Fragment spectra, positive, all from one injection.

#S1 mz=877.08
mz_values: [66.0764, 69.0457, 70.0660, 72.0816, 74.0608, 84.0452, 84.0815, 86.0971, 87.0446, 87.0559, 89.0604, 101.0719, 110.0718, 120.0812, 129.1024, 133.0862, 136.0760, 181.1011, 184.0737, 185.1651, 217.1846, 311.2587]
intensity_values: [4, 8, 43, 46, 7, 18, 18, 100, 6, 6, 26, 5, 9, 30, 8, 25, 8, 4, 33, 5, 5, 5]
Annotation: Small ions: 136.0760 C8H10NO+, 133.0862 C6H13O3+, 101.0719 C4H9N2O+, 89.0604 C4H9O2+, 87.0559 C3H7N2O+, 87.0446 C4H7O2+, 86.0971 C5H12N+, 84.0815 C5H10N+, 84.0452 C4H6NO+, 74.0608 C3H8NO+, 72.0816 C4H10N+, 70.0660 C4H8N+. Possible markers: 133.0862 (polyethylene glycol unit), 89.0604 (polyethylene glycol unit), 84.0815 (lysine or pipecolate immonium). No formula scored well. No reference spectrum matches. RT = 681 s

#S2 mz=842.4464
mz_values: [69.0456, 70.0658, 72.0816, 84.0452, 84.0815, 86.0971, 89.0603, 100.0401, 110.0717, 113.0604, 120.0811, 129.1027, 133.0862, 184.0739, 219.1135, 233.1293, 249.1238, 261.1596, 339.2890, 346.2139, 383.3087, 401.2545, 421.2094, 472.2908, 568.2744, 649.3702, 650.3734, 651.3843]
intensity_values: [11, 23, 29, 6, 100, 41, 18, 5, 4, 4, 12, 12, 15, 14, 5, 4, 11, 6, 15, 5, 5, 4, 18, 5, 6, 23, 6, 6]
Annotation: Small ions: 133.0862 C6H13O3+, 89.0603 C4H9O2+, 86.0971 C5H12N+, 84.0815 C5H10N+, 84.0452 C4H6NO+, 72.0816 C4H10N+, 70.0658 C4H8N+, 69.0456 C3H5N2+. Possible markers: 89.0603 (polyethylene glycol unit), 84.0815 (lysine or pipecolate immonium), 70.0658 (proline immonium). No formula scored well. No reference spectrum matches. RT = 691 s

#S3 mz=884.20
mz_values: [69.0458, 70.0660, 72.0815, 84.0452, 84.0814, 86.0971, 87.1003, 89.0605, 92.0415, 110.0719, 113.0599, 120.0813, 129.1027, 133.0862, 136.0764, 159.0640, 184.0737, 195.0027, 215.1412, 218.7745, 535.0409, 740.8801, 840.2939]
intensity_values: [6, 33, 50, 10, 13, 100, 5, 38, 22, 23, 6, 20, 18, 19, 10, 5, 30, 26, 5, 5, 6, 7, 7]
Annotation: Small ions: 136.0764 C8H10NO+, 133.0862 C6H13O3+, 113.0599 C6H9O2+, 89.0605 C4H9O2+, 86.0971 C5H12N+, 84.0814 C5H10N+, 84.0452 C4H6NO+, 72.0815 C4H10N+, 70.0660 C4H8N+. Possible markers: 133.0862 (polyethylene glycol unit), 89.0605 (polyethylene glycol unit), 70.0660 (proline immonium). No formula scored well. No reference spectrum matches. RT = 695 s

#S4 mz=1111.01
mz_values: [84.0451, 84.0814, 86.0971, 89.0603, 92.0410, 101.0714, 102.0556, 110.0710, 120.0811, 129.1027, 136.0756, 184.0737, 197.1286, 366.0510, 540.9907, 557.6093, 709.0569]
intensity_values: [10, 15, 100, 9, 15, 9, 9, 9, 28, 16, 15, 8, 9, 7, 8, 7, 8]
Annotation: Small ions: 110.0710 C5H8N3+, 102.0556 C4H8NO2+, 101.0714 C4H9N2O+, 89.0603 C4H9O2+, 86.0971 C5H12N+, 84.0814 C5H10N+, 84.0451 C4H6NO+. Possible markers: 84.0814 (lysine or pipecolate immonium). No formula scored well. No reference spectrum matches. RT = 685 s

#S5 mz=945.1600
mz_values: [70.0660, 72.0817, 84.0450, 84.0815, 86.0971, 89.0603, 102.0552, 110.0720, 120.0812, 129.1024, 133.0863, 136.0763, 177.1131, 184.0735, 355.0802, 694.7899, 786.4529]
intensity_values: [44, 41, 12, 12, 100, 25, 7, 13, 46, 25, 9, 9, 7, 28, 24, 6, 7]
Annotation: Small ions: 136.0763 C8H10NO+, 133.0863 C6H13O3+, 102.0552 C4H8NO2+, 89.0603 C4H9O2+, 86.0971 C5H12N+, 84.0815 C5H10N+, 84.0450 C4H6NO+, 72.0817 C4H10N+, 70.0660 C4H8N+. Possible markers: 89.0603 (polyethylene glycol unit), 70.0660 (proline immonium). No formula scored well. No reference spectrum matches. RT = 697 s

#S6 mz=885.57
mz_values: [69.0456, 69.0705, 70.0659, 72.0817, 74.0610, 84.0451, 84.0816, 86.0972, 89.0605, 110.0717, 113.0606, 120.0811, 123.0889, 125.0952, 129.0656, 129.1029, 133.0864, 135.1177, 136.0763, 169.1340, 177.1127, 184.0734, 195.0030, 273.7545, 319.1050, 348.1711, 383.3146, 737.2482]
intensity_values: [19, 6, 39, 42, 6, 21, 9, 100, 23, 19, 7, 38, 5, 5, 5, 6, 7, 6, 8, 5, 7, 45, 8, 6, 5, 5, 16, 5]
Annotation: Small ions: 136.0763 C8H10NO+, 135.1177 C10H15+, 133.0864 C6H13O3+, 129.0656 C5H9N2O2+, 113.0606 C6H9O2+, 110.0717 C5H8N3+, 89.0605 C4H9O2+, 86.0972 C5H12N+, 84.0816 C5H10N+, 84.0451 C4H6NO+, 72.0817 C4H10N+, 70.0659 C4H8N+, 69.0705 C5H9+, 69.0456 C3H5N2+. Possible markers: 110.0717 (histidine immonium), 89.0605 (polyethylene glycol unit), 84.0451 (glutamate or glutamine fragment). No formula scored well. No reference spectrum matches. RT = 689 s

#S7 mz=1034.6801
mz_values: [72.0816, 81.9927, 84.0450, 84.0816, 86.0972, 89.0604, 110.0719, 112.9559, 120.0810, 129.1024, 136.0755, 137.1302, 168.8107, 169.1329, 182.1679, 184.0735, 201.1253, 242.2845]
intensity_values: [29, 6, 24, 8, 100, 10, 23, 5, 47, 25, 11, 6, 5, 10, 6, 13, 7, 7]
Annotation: Small ions: 89.0604 C4H9O2+, 86.0972 C5H12N+, 84.0816 C5H10N+, 84.0450 C4H6NO+, 72.0816 C4H10N+. Possible markers: 84.0450 (glutamate or glutamine fragment). No formula scored well. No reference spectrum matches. RT = 680 s

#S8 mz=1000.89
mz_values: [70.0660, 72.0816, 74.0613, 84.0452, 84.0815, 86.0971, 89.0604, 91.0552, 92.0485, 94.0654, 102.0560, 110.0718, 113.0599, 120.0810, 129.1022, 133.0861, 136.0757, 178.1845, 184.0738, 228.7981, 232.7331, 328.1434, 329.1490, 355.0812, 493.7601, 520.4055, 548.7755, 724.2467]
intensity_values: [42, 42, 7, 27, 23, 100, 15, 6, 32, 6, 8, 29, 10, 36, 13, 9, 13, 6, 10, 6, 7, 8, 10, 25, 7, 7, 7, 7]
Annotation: Small ions: 133.0861 C6H13O3+, 113.0599 C6H9O2+, 102.0560 C4H8NO2+, 94.0654 C6H8N+, 91.0552 C7H7+, 89.0604 C4H9O2+, 86.0971 C5H12N+, 84.0815 C5H10N+, 84.0452 C4H6NO+, 72.0816 C4H10N+, 70.0660 C4H8N+. Possible markers: 89.0604 (polyethylene glycol unit), 84.0815 (lysine or pipecolate immonium), 84.0452 (glutamate or glutamine fragment). No formula scored well. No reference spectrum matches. RT = 696 s

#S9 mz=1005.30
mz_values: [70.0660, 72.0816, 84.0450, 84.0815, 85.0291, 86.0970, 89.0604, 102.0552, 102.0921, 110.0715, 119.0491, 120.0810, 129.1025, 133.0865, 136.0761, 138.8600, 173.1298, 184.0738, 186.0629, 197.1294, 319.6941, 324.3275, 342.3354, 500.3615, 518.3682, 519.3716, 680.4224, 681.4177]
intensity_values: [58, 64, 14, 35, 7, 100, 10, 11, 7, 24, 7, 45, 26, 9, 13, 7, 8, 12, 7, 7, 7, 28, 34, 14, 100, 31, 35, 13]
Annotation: Small ions: 136.0761 C8H10NO+, 133.0865 C6H13O3+, 110.0715 C5H8N3+, 102.0921 C5H12NO+, 102.0552 C4H8NO2+, 89.0604 C4H9O2+, 86.0970 C5H12N+, 85.0291 C4H5O2+, 84.0815 C5H10N+, 84.0450 C4H6NO+, 72.0816 C4H10N+, 70.0660 C4H8N+. Possible markers: 110.0715 (histidine immonium), 84.0815 (lysine or pipecolate immonium), 70.0660 (proline immonium). No formula scored well. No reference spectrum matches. RT = 685 s

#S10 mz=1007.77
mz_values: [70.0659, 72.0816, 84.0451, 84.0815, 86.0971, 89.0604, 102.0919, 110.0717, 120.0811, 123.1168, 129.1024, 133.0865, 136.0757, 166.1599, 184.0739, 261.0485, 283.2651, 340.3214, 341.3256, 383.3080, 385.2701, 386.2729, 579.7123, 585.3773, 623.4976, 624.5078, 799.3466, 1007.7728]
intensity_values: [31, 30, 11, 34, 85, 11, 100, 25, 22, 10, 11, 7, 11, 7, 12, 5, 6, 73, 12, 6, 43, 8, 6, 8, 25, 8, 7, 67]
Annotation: Small ions: 166.1599 C11H20N+, 133.0865 C6H13O3+, 123.1168 C9H15+, 110.0717 C5H8N3+, 102.0919 C5H12NO+, 89.0604 C4H9O2+, 86.0971 C5H12N+, 84.0815 C5H10N+, 84.0451 C4H6NO+, 72.0816 C4H10N+, 70.0659 C4H8N+. Possible markers: 110.0717 (histidine immonium), 84.0815 (lysine or pipecolate immonium), 70.0659 (proline immonium). No formula scored well. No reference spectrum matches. RT = 693 s

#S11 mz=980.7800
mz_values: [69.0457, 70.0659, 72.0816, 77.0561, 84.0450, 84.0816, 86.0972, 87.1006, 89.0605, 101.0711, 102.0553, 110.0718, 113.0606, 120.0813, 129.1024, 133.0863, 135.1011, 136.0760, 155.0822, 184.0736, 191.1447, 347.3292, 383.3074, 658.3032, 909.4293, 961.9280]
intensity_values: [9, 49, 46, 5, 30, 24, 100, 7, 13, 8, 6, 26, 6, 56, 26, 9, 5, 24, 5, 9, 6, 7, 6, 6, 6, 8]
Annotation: Small ions: 136.0760 C8H10NO+, 133.0863 C6H13O3+, 113.0606 C6H9O2+, 110.0718 C5H8N3+, 102.0553 C4H8NO2+, 101.0711 C4H9N2O+, 89.0605 C4H9O2+, 86.0972 C5H12N+, 84.0816 C5H10N+, 84.0450 C4H6NO+, 72.0816 C4H10N+, 70.0659 C4H8N+. Possible markers: 136.0760 (tyrosine immonium), 110.0718 (histidine immonium), 84.0816 (lysine or pipecolate immonium). No formula scored well. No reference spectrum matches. RT = 694 s

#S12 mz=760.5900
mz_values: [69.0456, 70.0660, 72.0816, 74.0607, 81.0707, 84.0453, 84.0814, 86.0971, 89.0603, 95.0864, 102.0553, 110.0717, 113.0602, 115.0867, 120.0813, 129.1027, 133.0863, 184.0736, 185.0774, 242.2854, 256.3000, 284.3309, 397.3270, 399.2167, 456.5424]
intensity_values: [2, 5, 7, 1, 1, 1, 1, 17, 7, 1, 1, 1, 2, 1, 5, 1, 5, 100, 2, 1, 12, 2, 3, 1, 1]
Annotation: Small ions: 133.0863 C6H13O3+, 89.0603 C4H9O2+, 86.0971 C5H12N+, 72.0816 C4H10N+, 70.0660 C4H8N+. No formula scored well. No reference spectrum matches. RT = 683 s

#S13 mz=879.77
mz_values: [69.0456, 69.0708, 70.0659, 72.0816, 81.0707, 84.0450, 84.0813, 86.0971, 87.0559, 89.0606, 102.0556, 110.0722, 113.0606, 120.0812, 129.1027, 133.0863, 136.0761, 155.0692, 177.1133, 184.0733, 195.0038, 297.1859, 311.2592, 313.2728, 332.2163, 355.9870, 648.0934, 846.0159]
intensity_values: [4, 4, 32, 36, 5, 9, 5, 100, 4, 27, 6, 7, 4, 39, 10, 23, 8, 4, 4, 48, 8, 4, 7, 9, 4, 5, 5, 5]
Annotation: Small ions: 136.0761 C8H10NO+, 133.0863 C6H13O3+, 102.0556 C4H8NO2+, 89.0606 C4H9O2+, 86.0971 C5H12N+, 84.0813 C5H10N+, 84.0450 C4H6NO+, 81.0707 C6H9+, 72.0816 C4H10N+, 70.0659 C4H8N+. Possible markers: 133.0863 (polyethylene glycol unit), 89.0606 (polyethylene glycol unit), 70.0659 (proline immonium). No formula scored well. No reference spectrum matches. RT = 682 s

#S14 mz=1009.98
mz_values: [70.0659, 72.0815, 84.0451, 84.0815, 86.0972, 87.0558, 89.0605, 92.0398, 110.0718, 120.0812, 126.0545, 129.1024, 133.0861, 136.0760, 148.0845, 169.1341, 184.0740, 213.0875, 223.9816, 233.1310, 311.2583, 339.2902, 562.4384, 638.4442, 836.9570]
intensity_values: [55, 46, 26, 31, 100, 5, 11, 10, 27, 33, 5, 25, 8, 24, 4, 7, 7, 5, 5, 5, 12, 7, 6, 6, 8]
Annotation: Small ions: 169.1341 C9H17N2O+, 136.0760 C8H10NO+, 133.0861 C6H13O3+, 89.0605 C4H9O2+, 87.0558 C3H7N2O+, 86.0972 C5H12N+, 84.0815 C5H10N+, 84.0451 C4H6NO+, 72.0815 C4H10N+, 70.0659 C4H8N+. Possible markers: 136.0760 (tyrosine immonium), 84.0815 (lysine or pipecolate immonium), 84.0451 (glutamate or glutamine fragment). No formula scored well. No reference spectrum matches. RT = 681 s

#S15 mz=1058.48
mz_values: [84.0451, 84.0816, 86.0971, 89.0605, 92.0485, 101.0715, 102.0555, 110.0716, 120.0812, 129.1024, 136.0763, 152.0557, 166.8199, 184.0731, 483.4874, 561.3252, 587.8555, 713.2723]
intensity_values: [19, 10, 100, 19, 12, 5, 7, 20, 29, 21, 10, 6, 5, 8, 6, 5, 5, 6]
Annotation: Small ions: 136.0763 C8H10NO+, 110.0716 C5H8N3+, 102.0555 C4H8NO2+, 89.0605 C4H9O2+, 86.0971 C5H12N+, 84.0816 C5H10N+, 84.0451 C4H6NO+. Possible markers: 110.0716 (histidine immonium), 89.0605 (polyethylene glycol unit), 84.0451 (glutamate or glutamine fragment). No formula scored well. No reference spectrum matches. RT = 684 s

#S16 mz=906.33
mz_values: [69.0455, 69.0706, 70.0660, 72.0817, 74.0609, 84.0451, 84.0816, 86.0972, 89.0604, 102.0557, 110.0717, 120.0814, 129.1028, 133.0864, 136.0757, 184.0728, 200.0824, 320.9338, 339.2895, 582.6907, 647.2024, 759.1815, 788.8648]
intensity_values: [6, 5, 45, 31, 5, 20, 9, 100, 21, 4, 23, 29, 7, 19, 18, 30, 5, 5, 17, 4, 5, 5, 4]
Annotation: Small ions: 133.0864 C6H13O3+, 110.0717 C5H8N3+, 89.0604 C4H9O2+, 86.0972 C5H12N+, 84.0816 C5H10N+, 84.0451 C4H6NO+, 74.0609 C3H8NO+, 72.0817 C4H10N+, 70.0660 C4H8N+, 69.0455 C3H5N2+. Possible markers: 133.0864 (polyethylene glycol unit), 110.0717 (histidine immonium), 89.0604 (polyethylene glycol unit). No formula scored well. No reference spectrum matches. RT = 690 s

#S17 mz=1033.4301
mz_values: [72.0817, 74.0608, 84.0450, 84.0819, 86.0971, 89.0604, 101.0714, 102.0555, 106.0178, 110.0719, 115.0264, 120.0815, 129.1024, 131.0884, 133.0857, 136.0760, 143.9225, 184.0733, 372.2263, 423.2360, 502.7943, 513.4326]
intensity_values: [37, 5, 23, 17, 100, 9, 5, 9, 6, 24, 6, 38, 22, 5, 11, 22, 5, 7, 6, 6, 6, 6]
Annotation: Small ions: 136.0760 C8H10NO+, 102.0555 C4H8NO2+, 101.0714 C4H9N2O+, 89.0604 C4H9O2+, 86.0971 C5H12N+, 84.0450 C4H6NO+, 74.0608 C3H8NO+, 72.0817 C4H10N+. Possible markers: 136.0760 (tyrosine immonium), 84.0450 (glutamate or glutamine fragment). No formula scored well. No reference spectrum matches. RT = 680 s

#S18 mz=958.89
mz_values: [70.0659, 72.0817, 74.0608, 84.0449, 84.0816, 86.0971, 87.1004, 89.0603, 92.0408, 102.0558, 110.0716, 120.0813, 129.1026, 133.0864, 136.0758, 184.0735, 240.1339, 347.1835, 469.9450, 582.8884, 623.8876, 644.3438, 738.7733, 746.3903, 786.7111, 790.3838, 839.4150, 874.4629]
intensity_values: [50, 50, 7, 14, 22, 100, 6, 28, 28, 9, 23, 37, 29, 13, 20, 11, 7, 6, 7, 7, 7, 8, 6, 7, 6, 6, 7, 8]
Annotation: Small ions: 133.0864 C6H13O3+, 110.0716 C5H8N3+, 102.0558 C4H8NO2+, 89.0603 C4H9O2+, 86.0971 C5H12N+, 84.0816 C5H10N+, 84.0449 C4H6NO+, 74.0608 C3H8NO+, 72.0817 C4H10N+, 70.0659 C4H8N+. Possible markers: 110.0716 (histidine immonium), 89.0603 (polyethylene glycol unit), 84.0816 (lysine or pipecolate immonium). No formula scored well. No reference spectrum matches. RT = 687 s

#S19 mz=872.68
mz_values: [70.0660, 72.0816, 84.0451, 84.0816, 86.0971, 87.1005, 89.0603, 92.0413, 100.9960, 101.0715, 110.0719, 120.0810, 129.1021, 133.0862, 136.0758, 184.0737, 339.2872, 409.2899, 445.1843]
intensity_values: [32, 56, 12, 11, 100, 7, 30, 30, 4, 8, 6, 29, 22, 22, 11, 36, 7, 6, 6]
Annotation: Small ions: 133.0862 C6H13O3+, 101.0715 C4H9N2O+, 89.0603 C4H9O2+, 86.0971 C5H12N+, 84.0816 C5H10N+, 84.0451 C4H6NO+, 72.0816 C4H10N+, 70.0660 C4H8N+. Possible markers: 133.0862 (polyethylene glycol unit), 89.0603 (polyethylene glycol unit), 70.0660 (proline immonium). No formula scored well. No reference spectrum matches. RT = 683 s

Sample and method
Organism or sample type: Nostoc punctiforme
Acquired on: Q Exactive
Preparation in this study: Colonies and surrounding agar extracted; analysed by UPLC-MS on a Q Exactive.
Strain: ATCC 29133 (PCC 73102)
Genotype: pks2 knockout
Study: Nostoc punctiforme ATCC 29133
Accession: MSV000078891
